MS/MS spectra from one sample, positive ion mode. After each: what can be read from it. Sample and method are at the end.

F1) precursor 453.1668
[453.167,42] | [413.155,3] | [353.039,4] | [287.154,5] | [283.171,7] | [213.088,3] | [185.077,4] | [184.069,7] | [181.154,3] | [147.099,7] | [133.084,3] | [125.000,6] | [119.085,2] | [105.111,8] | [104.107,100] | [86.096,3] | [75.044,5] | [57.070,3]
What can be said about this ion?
Tentative composition C24H30KO6+. This scan alone may not settle the call. Some main peaks are unassigned, so the spectrum may be mixed. Retention 1.3 min.

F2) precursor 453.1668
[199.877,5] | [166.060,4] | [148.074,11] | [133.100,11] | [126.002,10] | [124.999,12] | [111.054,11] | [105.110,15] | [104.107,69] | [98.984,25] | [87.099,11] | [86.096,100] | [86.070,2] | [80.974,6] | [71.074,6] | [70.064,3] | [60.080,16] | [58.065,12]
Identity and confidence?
Fragments with one fitting formula: 111.054 C5H7N2O+, 104.107 C5H14NO+, 86.096 C5H12N+, 60.080 C3H10N+, 58.065 C3H8N+. Retention 1.3 min.

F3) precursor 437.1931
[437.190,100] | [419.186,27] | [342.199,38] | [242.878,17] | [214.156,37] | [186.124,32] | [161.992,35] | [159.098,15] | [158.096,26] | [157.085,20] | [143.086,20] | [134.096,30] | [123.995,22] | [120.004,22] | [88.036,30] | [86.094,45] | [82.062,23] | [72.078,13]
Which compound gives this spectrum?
Fragments with one fitting formula: 158.096 C11H12N+, 134.096 C9H12N+. Retention 1.3 min.

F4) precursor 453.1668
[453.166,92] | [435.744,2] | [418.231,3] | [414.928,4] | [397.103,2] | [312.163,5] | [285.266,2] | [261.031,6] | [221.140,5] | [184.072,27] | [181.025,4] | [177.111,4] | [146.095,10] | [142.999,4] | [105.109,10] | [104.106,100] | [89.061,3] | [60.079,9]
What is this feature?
Tentative composition C24H30KO6+. This scan alone may not settle the call. Retention 1.3 min.

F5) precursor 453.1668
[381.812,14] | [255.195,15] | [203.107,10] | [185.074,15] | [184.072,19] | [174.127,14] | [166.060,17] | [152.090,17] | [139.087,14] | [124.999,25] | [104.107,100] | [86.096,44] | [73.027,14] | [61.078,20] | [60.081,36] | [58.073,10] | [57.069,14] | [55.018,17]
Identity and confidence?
Fragments with one fitting formula: 174.127 C12H16N+, 139.087 C7H11N2O+, 104.107 C5H14NO+, 86.096 C5H12N+, 60.081 C3H10N+, 55.018 C3H3O+. Retention 1.3 min.

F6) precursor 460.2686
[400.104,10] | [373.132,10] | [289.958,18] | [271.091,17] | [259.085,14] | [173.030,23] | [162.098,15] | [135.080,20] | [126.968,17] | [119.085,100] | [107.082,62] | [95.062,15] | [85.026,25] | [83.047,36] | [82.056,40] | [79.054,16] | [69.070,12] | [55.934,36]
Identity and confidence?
Ion formula C26H38NO6+; adduct and structure open. Some main peaks are unassigned, so the spectrum may be mixed. Retention 1.3 min.

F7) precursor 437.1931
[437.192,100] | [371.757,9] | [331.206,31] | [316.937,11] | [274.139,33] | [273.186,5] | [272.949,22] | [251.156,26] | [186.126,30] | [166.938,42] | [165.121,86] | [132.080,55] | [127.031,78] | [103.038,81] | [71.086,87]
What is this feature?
Tentative composition C24H30NaO6+. This scan alone may not settle the call. Retention 1.3 min.

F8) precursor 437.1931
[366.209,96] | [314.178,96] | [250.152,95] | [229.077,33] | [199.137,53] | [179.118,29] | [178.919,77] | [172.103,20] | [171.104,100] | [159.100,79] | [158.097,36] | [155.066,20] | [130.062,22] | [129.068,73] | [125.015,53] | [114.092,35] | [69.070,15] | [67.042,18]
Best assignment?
Tentative composition C24H30NaO6+. This scan alone may not settle the call. Some main peaks are unassigned, so the spectrum may be mixed. Retention 1.3 min.

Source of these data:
Species: Tunicata
Acquired on: 6545 Q-TOF LC/MS
Study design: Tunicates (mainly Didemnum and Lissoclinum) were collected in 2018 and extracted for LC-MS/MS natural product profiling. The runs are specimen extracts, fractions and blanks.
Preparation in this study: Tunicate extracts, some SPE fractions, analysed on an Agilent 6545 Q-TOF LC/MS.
Method: Agilent 6545 Q-TOF LC/MS
Material: tunicate
Data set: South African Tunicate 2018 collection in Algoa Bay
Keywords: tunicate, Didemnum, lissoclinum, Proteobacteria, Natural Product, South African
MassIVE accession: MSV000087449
